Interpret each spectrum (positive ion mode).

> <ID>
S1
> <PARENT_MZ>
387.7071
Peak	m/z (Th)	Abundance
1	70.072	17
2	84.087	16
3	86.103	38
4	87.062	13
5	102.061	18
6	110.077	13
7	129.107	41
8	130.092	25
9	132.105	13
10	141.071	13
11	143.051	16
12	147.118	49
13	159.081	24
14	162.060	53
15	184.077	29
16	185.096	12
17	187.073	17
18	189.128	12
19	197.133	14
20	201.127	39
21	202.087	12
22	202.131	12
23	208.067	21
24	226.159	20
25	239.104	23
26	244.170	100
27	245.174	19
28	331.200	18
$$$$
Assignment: Low-mass fragments fit 147.118 C11H15+, 141.071 C11H9+. Retention 155 s.

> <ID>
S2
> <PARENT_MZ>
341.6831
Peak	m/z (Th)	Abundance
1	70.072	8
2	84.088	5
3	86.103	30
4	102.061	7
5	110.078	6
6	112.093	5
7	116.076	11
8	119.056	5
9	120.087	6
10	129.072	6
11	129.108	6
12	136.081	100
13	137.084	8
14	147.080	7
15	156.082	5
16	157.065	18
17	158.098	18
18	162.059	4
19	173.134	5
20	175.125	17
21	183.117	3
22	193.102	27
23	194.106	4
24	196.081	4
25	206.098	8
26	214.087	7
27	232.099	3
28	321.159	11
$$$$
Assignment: Low-mass fragments fit 129.072 C10H9+. Retention 152 s.

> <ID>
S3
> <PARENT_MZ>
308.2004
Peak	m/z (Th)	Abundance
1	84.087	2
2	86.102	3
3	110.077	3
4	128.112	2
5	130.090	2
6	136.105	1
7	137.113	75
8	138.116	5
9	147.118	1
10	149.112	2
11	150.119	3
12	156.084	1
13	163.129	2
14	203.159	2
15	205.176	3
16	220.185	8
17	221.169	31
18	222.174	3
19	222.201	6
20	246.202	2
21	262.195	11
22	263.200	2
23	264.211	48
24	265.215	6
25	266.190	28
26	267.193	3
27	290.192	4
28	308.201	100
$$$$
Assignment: Precursor loses C2H2O to 266.190, CO2 to 264.211, CH2O2 to 262.195. Ion formula probably C16H26N3O3+. A better scan would help confirm this. Retention 152 s.

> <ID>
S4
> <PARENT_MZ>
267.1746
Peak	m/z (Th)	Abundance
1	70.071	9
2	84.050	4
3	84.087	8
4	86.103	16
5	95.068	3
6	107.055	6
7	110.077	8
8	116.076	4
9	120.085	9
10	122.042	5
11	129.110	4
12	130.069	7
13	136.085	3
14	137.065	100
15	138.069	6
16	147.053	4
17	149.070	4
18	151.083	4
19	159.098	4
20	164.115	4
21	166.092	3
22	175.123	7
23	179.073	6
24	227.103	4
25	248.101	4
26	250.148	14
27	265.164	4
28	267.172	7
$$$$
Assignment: Precursor loses NH3 to 250.148. Ranked ion formulas (unconfirmed): C11H27N2O3S+ (score 0.56, explains 46%). Top candidate: [M+H]+ of C11H26N2O3S. Retention 151 s.

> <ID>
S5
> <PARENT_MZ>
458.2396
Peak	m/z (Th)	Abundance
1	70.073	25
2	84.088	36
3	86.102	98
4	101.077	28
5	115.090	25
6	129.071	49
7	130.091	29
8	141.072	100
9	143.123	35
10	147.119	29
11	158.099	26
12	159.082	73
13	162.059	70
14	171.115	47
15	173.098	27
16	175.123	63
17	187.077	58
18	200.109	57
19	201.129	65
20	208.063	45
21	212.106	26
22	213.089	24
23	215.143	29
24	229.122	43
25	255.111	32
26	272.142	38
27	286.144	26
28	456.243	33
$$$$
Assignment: Low-mass fragments fit 147.119 C11H15+, 129.071 C10H9+. Retention 155 s.

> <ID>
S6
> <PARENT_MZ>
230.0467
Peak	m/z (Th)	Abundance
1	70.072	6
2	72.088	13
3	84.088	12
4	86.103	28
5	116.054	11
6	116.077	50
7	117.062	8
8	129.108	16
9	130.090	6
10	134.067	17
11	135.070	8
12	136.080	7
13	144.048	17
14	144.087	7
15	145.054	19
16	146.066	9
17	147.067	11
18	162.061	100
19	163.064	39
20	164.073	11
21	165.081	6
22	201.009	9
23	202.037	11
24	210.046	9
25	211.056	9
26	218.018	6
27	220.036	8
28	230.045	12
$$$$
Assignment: Ion formula probably C7H13NNaO4S+. Another ion of the same compound would help confirm this. Much of the strong signal is not assigned to this ion. Retention 158 s.

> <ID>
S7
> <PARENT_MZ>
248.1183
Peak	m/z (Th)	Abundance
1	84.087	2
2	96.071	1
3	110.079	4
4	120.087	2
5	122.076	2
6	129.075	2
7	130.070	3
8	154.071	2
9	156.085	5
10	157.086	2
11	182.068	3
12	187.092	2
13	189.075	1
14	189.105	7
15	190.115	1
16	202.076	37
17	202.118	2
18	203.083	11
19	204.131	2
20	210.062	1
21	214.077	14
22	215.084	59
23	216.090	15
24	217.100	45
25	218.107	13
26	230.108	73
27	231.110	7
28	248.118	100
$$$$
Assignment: Precursor loses H2O to 230.108, CH2O to 218.107, C2H6O to 202.076. Retention 152 s.

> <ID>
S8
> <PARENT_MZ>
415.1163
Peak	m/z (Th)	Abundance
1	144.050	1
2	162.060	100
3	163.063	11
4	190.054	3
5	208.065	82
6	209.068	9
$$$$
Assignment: Ion formula C20H19N2O8+; adduct and structure open. Retention 160 s.

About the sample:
Organism or sample type: Mus musculus
Acquired on: impact
Latitude and longitude as deposited: 32.84 N, 117.26 W
Material: feces
Infection phase: post
Treatment: Trypanosoma cruzi infection (CL+Luc)
Extract: 50% methanol
Method: LC-MS C18 positive ESI, maXis Impact
Health: Chagas disease (infected)
Time: day 28 post-infection
